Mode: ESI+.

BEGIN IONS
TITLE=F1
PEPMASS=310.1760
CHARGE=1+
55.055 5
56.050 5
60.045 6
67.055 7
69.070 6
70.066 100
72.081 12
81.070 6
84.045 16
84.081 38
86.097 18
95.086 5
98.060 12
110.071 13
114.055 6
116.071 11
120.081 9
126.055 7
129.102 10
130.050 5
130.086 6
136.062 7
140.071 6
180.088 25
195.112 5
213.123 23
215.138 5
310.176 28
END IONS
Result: Likely Pro-Pro-Pro, O=C(O)C1CCCN1C(=O)C1CCCN1C(=O)C1CCCN1 or a close isomer (C15H23N3O4, [M+H]+). (p = 0.70). RT = 68 s.
Assigned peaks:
- 55.055: C4H7+
- 56.050: C3H6N+
- 60.045: C2H6NO+
- 67.055: C5H7+
- 69.070: C5H9+
- 70.066: C4H8N+
- 72.081: C4H10N+
- 81.070: C6H9+
- 84.045: C4H6NO+
- 84.081: C5H10N+
- 86.097: C5H12N+
- 95.086: C7H11+
- 98.060: C5H8NO+
- 110.071: C5H8N3+
- 114.055: C5H8NO2+ (loss of C10H16N2O2)
- 116.071: C5H10NO2+ (loss of C10H14N2O2)
- 120.081: C8H10N+ (loss of C7H14N2O4)
- 126.055: C6H8NO2+ (loss of C9H16N2O2)
- 129.102: C6H13N2O+ (loss of C9H11NO3)
- 130.050: C5H8NO3+ (loss of C10H16N2O)
- 130.086: C6H12NO2+ (loss of C9H12N2O2)
- 136.062: C4H10NO4+ (loss of C11H14N2)
- 140.071: C7H10NO2+ (loss of C8H14N2O2)
- 195.112: C10H15N2O2+ (loss of C5H9NO2)
- 213.123: C10H17N2O3+ (loss of C5H7NO)
- 310.176: C15H24N3O4+ (precursor)
Candidates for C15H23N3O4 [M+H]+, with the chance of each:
- Pro-Pro-Pro, O=C(O)C1CCCN1C(=O)C1CCCN1C(=O)C1CCCN1: 0.70
- other: 0.30

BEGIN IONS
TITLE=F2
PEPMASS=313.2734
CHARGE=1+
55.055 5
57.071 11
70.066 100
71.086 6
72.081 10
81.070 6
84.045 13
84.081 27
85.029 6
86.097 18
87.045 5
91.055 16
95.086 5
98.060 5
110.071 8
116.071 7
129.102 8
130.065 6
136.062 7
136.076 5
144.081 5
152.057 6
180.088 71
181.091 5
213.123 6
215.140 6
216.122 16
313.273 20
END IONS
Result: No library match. Formula: undetermined. Low-mass fragments fit 110.071 C5H8N3+, 98.060 C5H8NO+, 95.086 C7H11+, 91.055 C7H7+, 87.045 C4H7O2+, 86.097 C5H12N+, 85.029 C4H5O2+, 84.081 C5H10N+, 84.045 C4H6NO+, 81.070 C6H9+, 72.081 C4H10N+, 71.086 C5H11+, 70.066 C4H8N+, 57.071 C4H9+. Commonly read as 91.055 (benzyl or tropylium), 84.081 (lysine or pipecolate immonium), 70.066 (proline immonium), though other structures fit. RT = 62 s

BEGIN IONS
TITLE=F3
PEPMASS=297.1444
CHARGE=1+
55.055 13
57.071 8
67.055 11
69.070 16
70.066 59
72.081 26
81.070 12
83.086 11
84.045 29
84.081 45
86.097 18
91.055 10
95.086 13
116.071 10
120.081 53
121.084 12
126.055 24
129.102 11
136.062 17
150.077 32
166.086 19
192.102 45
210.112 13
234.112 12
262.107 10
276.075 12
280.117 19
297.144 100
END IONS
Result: Tentative composition C14H21N2O5+. (p = 0.52). RT = 61 s.
Assigned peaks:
- 55.055: C4H7+
- 57.071: C4H9+
- 67.055: C5H7+
- 69.070: C5H9+
- 70.066: C4H8N+
- 72.081: C4H10N+
- 81.070: C6H9+
- 83.086: C6H11+
- 84.045: C4H6NO+
- 84.081: C5H10N+
- 86.097: C5H12N+
- 91.055: C7H7+
- 95.086: C7H11+
- 116.071: C5H10NO2+ (loss of C9H11NO3)
- 120.081: C8H10N+ (loss of C6H11NO5)
- 126.055: C6H8NO2+ (loss of C8H13NO3)
- 129.102: C6H13N2O+ (loss of C8H8O4)
- 136.062: C4H10NO4+ (loss of C10H11NO)
- 150.077: C5H12NO4+ (loss of C9H9NO)
- 166.086: C9H12NO2+ (loss of C5H9NO3)
- 192.102: C11H14NO2+ (loss of C3H7NO3)
- 210.112: C11H16NO3+ (loss of C3H5NO2)
- 262.107: C14H16NO4+ (loss of H2O + NH3)
- 297.144: C14H21N2O5+ (precursor)

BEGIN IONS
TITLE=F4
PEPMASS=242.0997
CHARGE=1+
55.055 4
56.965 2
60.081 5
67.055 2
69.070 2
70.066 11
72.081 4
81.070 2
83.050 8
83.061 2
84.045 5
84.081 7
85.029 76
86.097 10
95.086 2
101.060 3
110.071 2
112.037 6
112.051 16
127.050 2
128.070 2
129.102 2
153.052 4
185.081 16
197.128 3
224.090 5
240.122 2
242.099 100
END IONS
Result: C9H17NNaO5+; most likely C9H17NO5 as [M+Na]+. No structure assigned. This scan alone may not settle the call. (p = 0.77). RT = 65 s.
Assigned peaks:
- 55.055: C4H7+ (loss of C5H10NNaO5)
- 60.081: C3H10N+ (loss of C6H7NaO5)
- 70.066: C4H8N+ (loss of C5H9NaO5)
- 72.081: C4H10N+ (loss of C5H7NaO5)
- 83.050: C5H7O+ (loss of C4H10NNaO4)
- 84.045: C4H6NO+ (loss of C5H11NaO4)
- 84.081: C5H10N+ (loss of C4H7NaO5)
- 85.029: C4H5O2+ (loss of C5H12NNaO3)
- 86.097: C5H12N+ (loss of C4H5NaO5)
- 101.060: C5H9O2+ (loss of C4H8NNaO3)
- 112.037: C3H7NNaO2+ (loss of C6H10O3)
- 153.052: C6H10NaO3+ (loss of C3H7NO2)
- 185.081: C9H13O4+ (loss of H4NNaO)
- 224.090: C9H15NNaO4+ (loss of H2O)
- 242.099: C9H17NNaO5+ (precursor)
Candidates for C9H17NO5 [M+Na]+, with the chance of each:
- pantothenic acid, CC(C)(CO)C(O)C(=O)NCCC(=O)O: 0.10
- 3-[(2,4-dihydroxy-4-methylpentanoyl)amino]propanoic acid, CC(C)(O)CC(O)C(=O)NCCC(=O)O: 0.04
- other: 0.86

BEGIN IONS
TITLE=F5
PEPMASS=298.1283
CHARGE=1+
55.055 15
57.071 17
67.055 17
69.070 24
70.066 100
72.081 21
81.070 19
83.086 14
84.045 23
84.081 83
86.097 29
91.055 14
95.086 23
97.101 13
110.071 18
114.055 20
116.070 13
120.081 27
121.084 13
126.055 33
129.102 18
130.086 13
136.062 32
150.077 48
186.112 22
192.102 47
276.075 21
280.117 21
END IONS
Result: C14H20NO6+; most likely C14H19NO6 as [M+H]+. No structure assigned. This scan alone may not settle the call. (p = 0.75). RT = 64 s.
Assigned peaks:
- 55.055: C4H7+
- 57.071: C4H9+
- 67.055: C5H7+
- 69.070: C5H9+
- 70.066: C4H8N+
- 72.081: C4H10N+
- 81.070: C6H9+
- 83.086: C6H11+
- 84.045: C4H6NO+
- 84.081: C5H10N+
- 86.097: C5H12N+
- 91.055: C7H7+
- 95.086: C7H11+
- 97.101: C7H13+
- 114.055: C5H8NO2+ (loss of C9H12O4)
- 116.070: C5H10NO2+ (loss of C9H10O4)
- 120.081: C8H10N+ (loss of C6H10O6)
- 126.055: C6H8NO2+ (loss of C8H12O4)
- 130.086: C6H12NO2+ (loss of C8H8O4)
- 150.077: C5H12NO4+ (loss of C9H8O2)
- 186.112: C9H16NO3+ (loss of C5H4O3)
- 192.102: C11H14NO2+ (loss of C3H6O4)

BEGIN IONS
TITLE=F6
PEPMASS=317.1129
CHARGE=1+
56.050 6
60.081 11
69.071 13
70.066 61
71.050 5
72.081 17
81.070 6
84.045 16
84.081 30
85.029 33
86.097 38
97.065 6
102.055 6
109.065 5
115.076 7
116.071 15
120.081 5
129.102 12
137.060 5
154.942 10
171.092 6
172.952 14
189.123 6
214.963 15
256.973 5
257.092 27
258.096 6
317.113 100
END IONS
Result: Tentative composition C16H17N2O5+. This spectrum alone may not be enough to confirm it. (p = 0.70). RT = 48 s.
Assigned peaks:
- 56.050: C3H6N+
- 60.081: C3H10N+
- 69.071: C5H9+
- 70.066: C4H8N+
- 71.050: C4H7O+
- 72.081: C4H10N+
- 81.070: C6H9+
- 84.045: C4H6NO+
- 84.081: C5H10N+
- 85.029: C4H5O2+
- 97.065: C6H9O+
- 102.055: C4H8NO2+
- 109.065: C7H9O+
- 115.076: C6H11O2+
- 116.071: C5H10NO2+
- 120.081: C8H10N+ (loss of C8H7NO5)
- 137.060: C8H9O2+ (loss of C8H8N2O3)
- 171.092: C11H11N2+ (loss of C5H6O5)
- 257.092: C14H13N2O3+ (loss of C2H4O2)
- 317.113: C16H17N2O5+ (precursor)

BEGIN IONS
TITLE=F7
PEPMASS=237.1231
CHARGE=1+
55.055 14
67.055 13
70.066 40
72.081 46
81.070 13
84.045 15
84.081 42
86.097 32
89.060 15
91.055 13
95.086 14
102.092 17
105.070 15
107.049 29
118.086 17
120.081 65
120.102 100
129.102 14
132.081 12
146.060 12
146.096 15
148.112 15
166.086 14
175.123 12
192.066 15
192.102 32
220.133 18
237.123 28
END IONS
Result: Tentative composition C12H17N2O3+. (p = 0.87). RT = 61 s.
Assigned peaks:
- 55.055: C4H7+ (loss of C8H10N2O3)
- 67.055: C5H7+ (loss of C7H10N2O3)
- 70.066: C4H8N+ (loss of C8H9NO3)
- 72.081: C4H10N+ (loss of C8H7NO3)
- 81.070: C6H9+ (loss of C6H8N2O3)
- 84.045: C4H6NO+ (loss of C8H11NO2)
- 84.081: C5H10N+ (loss of C7H7NO3)
- 86.097: C5H12N+ (loss of C7H5NO3)
- 91.055: C7H7+ (loss of C5H10N2O3)
- 95.086: C7H11+ (loss of C5H6N2O3)
- 102.092: C5H12NO+ (loss of C7H5NO2)
- 105.070: C8H9+ (loss of C4H8N2O3)
- 107.049: C7H7O+ (loss of C5H10N2O2)
- 118.086: C5H12NO2+ (loss of C7H5NO)
- 120.081: C8H10N+ (loss of C4H7NO3)
- 129.102: C6H13N2O+ (loss of C6H4O2)
- 132.081: C9H10N+ (loss of C3H7NO3)
- 146.060: C9H8NO+ (loss of C3H9NO2)
- 146.096: C10H12N+ (loss of C2H5NO3)
- 148.112: C10H14N+ (loss of C2H3NO3)
- 166.086: C9H12NO2+ (loss of C3H5NO)
- 175.123: C11H15N2+ (loss of CH2O3)
- 192.066: C10H10NO3+ (loss of C2H7N)
- 192.102: C11H14NO2+ (loss of CH3NO)
- 237.123: C12H17N2O3+ (precursor)

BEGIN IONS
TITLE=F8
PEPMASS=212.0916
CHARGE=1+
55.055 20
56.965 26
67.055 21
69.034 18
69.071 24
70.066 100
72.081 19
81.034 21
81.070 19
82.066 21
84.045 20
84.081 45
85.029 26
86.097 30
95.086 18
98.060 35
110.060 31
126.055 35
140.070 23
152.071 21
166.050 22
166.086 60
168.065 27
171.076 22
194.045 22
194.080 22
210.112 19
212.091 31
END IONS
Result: The ion is C10H14NO4+. This scan alone may not settle the call. (p = 0.96). RT = 69 s.
Assigned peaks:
- 55.055: C4H7+ (loss of C6H7NO4)
- 67.055: C5H7+ (loss of C5H7NO4)
- 69.034: C4H5O+ (loss of C6H9NO3)
- 69.071: C5H9+ (loss of C5H5NO4)
- 70.066: C4H8N+ (loss of C6H6O4)
- 72.081: C4H10N+ (loss of C6H4O4)
- 81.034: C5H5O+ (loss of C5H9NO3)
- 81.070: C6H9+ (loss of C4H5NO4)
- 82.066: C5H8N+ (loss of C5H6O4)
- 84.045: C4H6NO+ (loss of C6H8O3)
- 84.081: C5H10N+ (loss of C5H4O4)
- 85.029: C4H5O2+ (loss of C6H9NO2)
- 95.086: C7H11+ (loss of C3H3NO4)
- 98.060: C5H8NO+ (loss of C5H6O3)
- 110.060: C6H8NO+ (loss of C4H6O3)
- 126.055: C6H8NO2+ (loss of C4H6O2)
- 140.070: C7H10NO2+ (loss of C3H4O2)
- 152.071: C8H10NO2+ (loss of C2H4O2)
- 166.050: C8H8NO3+ (loss of C2H6O)
- 166.086: C9H12NO2+ (loss of CH2O2)
- 168.065: C8H10NO3+ (loss of C2H4O)
- 212.091: C10H14NO4+ (precursor)

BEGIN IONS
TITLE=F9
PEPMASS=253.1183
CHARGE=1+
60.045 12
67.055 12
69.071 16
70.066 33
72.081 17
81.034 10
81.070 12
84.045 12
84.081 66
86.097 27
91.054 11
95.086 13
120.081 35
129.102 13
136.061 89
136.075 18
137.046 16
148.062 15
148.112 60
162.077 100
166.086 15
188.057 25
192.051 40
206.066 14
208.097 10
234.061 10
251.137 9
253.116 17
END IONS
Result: Tentatively Ser-phe, NC(CO)C(=O)NC(Cc1ccccc1)C(=O)O or a related isomer (C12H16N2O4, [M+H]+). (p = 0.55). RT = 66 s.
Assigned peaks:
- 60.045: C2H6NO+ (loss of C10H11NO3)
- 67.055: C5H7+ (loss of C7H10N2O4)
- 69.071: C5H9+ (loss of C7H8N2O4)
- 70.066: C4H8N+ (loss of C8H9NO4)
- 72.081: C4H10N+ (loss of C8H7NO4)
- 81.034: C5H5O+ (loss of C7H12N2O3)
- 81.070: C6H9+ (loss of C6H8N2O4)
- 84.045: C4H6NO+ (loss of C8H11NO3)
- 84.081: C5H10N+ (loss of C7H7NO4)
- 86.097: C5H12N+ (loss of C7H5NO4)
- 91.054: C7H7+ (loss of C5H10N2O4)
- 95.086: C7H11+ (loss of C5H6N2O4)
- 120.081: C8H10N+ (loss of C4H7NO4)
- 129.102: C6H13N2O+ (loss of C6H4O3)
- 136.061: C4H10NO4+ (loss of C8H7N)
- 136.075: C8H10NO+ (loss of C4H7NO3)
- 148.112: C10H14N+ (loss of C2H3NO4)
- 162.077: C6H12NO4+ (loss of C6H5N)
- 166.086: C9H12NO2+ (loss of C3H5NO2)
- 208.097: C11H14NO3+ (loss of CH3NO)
- 253.116: C12H17N2O4+ (precursor)
Candidates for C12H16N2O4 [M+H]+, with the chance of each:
- Ser-phe, NC(CO)C(=O)NC(Cc1ccccc1)C(=O)O: 0.55
- other: 0.45

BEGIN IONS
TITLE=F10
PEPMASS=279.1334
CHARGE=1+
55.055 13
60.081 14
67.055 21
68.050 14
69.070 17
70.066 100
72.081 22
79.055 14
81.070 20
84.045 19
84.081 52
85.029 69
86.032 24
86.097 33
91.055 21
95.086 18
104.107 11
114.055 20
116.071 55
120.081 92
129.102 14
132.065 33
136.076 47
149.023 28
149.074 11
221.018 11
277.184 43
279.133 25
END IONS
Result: Tentatively tyrosyl-proline, NC(Cc1ccc(O)cc1)C(=O)N1CCCC1C(=O)O or a related isomer (C14H18N2O4, [M+H]+). This scan alone may not settle the call. (p = 0.61). RT = 69 s.
Assigned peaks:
- 55.055: C4H7+
- 60.081: C3H10N+
- 67.055: C5H7+
- 68.050: C4H6N+
- 69.070: C5H9+
- 70.066: C4H8N+
- 72.081: C4H10N+
- 79.055: C6H7+
- 81.070: C6H9+ (loss of C8H10N2O4)
- 84.045: C4H6NO+ (loss of C10H13NO3)
- 84.081: C5H10N+ (loss of C9H9NO4)
- 85.029: C4H5O2+ (loss of C10H14N2O2)
- 86.097: C5H12N+ (loss of C9H7NO4)
- 91.055: C7H7+ (loss of C7H12N2O4)
- 95.086: C7H11+ (loss of C7H8N2O4)
- 104.107: C5H14NO+ (loss of C9H5NO3)
- 114.055: C5H8NO2+ (loss of C9H11NO2)
- 116.071: C5H10NO2+ (loss of C9H9NO2)
- 120.081: C8H10N+ (loss of C6H9NO4)
- 129.102: C6H13N2O+ (loss of C8H6O3)
- 132.065: C5H10NO3+ (loss of C9H9NO)
- 136.076: C8H10NO+ (loss of C6H9NO3)
- 149.023: C8H5O3+ (loss of C6H14N2O)
- 279.133: C14H19N2O4+ (precursor)
Candidates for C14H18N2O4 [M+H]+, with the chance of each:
- tyrosyl-proline, NC(Cc1ccc(O)cc1)C(=O)N1CCCC1C(=O)O: 0.17
- other: 0.83

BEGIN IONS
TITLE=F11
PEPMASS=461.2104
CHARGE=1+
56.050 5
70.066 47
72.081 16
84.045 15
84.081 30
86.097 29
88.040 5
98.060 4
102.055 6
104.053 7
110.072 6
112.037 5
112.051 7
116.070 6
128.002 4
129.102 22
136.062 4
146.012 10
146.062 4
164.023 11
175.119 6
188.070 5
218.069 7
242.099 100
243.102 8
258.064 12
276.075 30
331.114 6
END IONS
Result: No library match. Candidate ion formulas, none certain: C19H30N6NaO6+, score 0.38. Low-mass fragments fit 116.070 C5H10NO2+, 112.051 C4H6N3O+, 102.055 C4H8NO2+, 86.097 C5H12N+, 84.081 C5H10N+, 84.045 C4H6NO+, 72.081 C4H10N+, 70.066 C4H8N+, 56.050 C3H6N+. Commonly read as 86.097 (leucine or isoleucine immonium), 84.081 (lysine or pipecolate immonium), 70.066 (proline immonium), though other structures fit. RT = 61 s

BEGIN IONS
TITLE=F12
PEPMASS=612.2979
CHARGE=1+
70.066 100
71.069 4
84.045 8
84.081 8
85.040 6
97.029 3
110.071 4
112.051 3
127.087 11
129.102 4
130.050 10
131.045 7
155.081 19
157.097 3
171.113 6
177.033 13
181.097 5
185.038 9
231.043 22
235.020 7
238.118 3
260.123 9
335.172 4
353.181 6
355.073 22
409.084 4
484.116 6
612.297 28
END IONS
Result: Tentative composition C26H42N7O10+. (p = 0.69). RT = 68 s.
Assigned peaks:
- 70.066: C4H8N+
- 84.045: C4H6NO+
- 84.081: C5H10N+
- 85.040: C3H5N2O+
- 110.071: C5H8N3+
- 127.087: C6H11N2O+
- 130.050: C5H8NO3+
- 131.045: C4H7N2O3+
- 155.081: C7H11N2O2+
- 171.113: C8H15N2O2+
- 181.097: C9H13N2O2+
- 235.020: C6H7N2O8+
- 353.181: C15H29O9+
- 355.073: C7H13N7O10+•
- 612.297: C26H42N7O10+ (precursor)

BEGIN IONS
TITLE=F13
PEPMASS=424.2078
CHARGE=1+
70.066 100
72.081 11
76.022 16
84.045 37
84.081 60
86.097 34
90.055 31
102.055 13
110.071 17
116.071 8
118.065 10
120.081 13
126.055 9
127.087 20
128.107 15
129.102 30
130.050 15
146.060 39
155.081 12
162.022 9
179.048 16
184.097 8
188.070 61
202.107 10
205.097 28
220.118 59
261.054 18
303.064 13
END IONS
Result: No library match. Candidate ion formulas, none certain: C20H30N3O7+, score 0.28. Low-mass fragments fit 130.050 C5H8NO3+, 126.055 C6H8NO2+, 120.081 C8H10N+, 118.065 C8H8N+, 116.071 C5H10NO2+, 110.071 C5H8N3+, 102.055 C4H8NO2+, 90.055 C3H8NO2+, 86.097 C5H12N+, 84.081 C5H10N+, 84.045 C4H6NO+, 72.081 C4H10N+, 70.066 C4H8N+. Commonly read as 110.071 (histidine immonium), 86.097 (leucine or isoleucine immonium), 84.081 (lysine or pipecolate immonium), though other structures fit. RT = 67 s

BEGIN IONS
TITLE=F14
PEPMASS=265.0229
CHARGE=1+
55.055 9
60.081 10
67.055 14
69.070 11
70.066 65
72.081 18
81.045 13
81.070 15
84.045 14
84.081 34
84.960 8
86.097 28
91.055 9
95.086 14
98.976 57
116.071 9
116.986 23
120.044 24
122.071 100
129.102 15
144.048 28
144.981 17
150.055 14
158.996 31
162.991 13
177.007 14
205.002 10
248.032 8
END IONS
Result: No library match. Formula: undetermined. Low-mass fragments fit 116.071 C5H10NO2+, 84.081 C5H10N+, 84.045 C4H6NO+, 81.045 C4H5N2+, 70.066 C4H8N+, 60.081 C3H10N+, 55.055 C4H7+. Commonly read as 84.081 (lysine or pipecolate immonium), 70.066 (proline immonium), though other structures fit. RT = 60 s

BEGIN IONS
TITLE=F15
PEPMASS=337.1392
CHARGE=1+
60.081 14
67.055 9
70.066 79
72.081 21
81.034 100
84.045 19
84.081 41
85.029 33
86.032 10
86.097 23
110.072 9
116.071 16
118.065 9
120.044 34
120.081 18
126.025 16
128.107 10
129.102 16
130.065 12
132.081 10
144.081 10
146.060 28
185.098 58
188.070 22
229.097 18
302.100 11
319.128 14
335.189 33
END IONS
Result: Tentative composition C16H21N2O6+. (p = 0.55). RT = 59 s.
Assigned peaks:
- 60.081: C3H10N+
- 67.055: C5H7+
- 70.066: C4H8N+
- 72.081: C4H10N+
- 81.034: C5H5O+
- 84.045: C4H6NO+
- 84.081: C5H10N+
- 85.029: C4H5O2+
- 86.097: C5H12N+
- 116.071: C5H10NO2+
- 118.065: C8H8N+
- 120.044: C7H6NO+
- 120.081: C8H10N+
- 128.107: C7H14NO+
- 129.102: C6H13N2O+
- 130.065: C9H8N+
- 132.081: C9H10N+
- 144.081: C10H10N+ (loss of C6H11NO6)
- 146.060: C9H8NO+ (loss of C7H13NO5)
- 188.070: C11H10NO2+ (loss of C5H11NO4)
- 229.097: C13H13N2O2+ (loss of C3H8O4)

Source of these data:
Organism or sample type: Mus musculus
Acquired on: Q Exactive Plus
Preparation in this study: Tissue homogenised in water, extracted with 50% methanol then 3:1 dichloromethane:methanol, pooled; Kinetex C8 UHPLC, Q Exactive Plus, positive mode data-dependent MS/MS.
Sample metadata: method: C8 column, positive mode, Q Exactive Plus; health: acute Chagas disease; strain: C3H/HeJ; treatment: infected, vehicle (water); material: liver; time: 17 days after infection
Title: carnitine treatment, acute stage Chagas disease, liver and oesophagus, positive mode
